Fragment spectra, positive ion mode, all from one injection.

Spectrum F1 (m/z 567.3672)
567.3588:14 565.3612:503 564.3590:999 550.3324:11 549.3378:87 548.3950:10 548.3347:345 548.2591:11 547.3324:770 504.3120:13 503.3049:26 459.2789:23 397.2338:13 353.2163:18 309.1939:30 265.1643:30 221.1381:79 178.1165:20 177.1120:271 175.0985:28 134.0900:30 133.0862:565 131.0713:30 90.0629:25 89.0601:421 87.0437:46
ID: Low-mass fragments fit 133.0862 C6H13O3+, 89.0601 C4H9O2+. No confident formula. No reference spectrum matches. RT 185 s.

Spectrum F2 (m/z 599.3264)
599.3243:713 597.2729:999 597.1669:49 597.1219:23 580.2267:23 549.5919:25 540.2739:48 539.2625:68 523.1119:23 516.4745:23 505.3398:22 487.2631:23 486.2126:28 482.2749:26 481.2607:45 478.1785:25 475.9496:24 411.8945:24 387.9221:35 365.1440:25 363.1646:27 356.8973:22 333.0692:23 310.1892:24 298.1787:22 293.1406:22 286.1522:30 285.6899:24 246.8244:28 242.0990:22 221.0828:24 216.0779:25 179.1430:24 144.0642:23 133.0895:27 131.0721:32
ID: Ion formula probably C25H52NaO14+. Another ion of the same compound would help confirm this. RT 187 s.

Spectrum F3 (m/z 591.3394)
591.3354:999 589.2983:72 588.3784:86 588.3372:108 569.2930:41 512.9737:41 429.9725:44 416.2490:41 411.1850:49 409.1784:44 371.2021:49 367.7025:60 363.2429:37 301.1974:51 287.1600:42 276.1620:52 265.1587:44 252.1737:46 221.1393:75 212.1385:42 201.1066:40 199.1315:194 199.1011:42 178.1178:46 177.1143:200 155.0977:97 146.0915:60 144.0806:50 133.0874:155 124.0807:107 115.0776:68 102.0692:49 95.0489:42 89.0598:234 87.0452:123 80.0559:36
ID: Low-mass fragments fit 146.0915 C5H12N3O2+, 144.0806 C10H10N+, 89.0598 C4H9O2+. No confident formula. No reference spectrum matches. RT 256 s.

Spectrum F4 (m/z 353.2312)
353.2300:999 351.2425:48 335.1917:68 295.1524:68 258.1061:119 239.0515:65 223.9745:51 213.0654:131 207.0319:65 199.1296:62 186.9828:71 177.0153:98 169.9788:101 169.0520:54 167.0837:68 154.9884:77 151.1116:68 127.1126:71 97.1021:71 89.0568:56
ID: Ion formula probably C20H33O5+. This scan alone may not settle the call. RT 260 s.

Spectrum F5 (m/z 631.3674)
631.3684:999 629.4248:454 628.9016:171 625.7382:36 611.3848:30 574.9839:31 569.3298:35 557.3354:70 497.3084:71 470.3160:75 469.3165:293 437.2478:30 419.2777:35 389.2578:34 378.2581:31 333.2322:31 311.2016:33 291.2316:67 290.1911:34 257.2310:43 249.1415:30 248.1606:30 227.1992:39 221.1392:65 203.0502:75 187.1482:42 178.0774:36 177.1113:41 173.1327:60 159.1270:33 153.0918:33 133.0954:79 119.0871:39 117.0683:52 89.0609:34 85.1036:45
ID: Ion formula probably C30H56NaO12+. RT 394 s.

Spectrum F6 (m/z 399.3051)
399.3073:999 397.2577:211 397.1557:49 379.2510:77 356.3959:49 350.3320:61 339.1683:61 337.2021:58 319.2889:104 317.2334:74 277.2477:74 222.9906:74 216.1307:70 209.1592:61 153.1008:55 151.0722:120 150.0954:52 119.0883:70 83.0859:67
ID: Ion formula probably C21H44NaO5+. Another ion of the same compound would help confirm this. RT 422 s.

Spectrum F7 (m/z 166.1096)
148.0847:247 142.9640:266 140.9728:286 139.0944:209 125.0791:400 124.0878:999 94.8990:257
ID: Ion formula probably C7H12N5+. This spectrum alone may not be enough to confirm it. RT 501 s.

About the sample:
Organism: Homo sapiens
Mass spectrometer: maXis
Study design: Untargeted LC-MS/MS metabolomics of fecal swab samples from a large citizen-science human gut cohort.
Material: feces
Clinical group: unhealthy (not otherwise specified)
Extract: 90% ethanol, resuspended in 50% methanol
Project: AmericanGut3K dataset
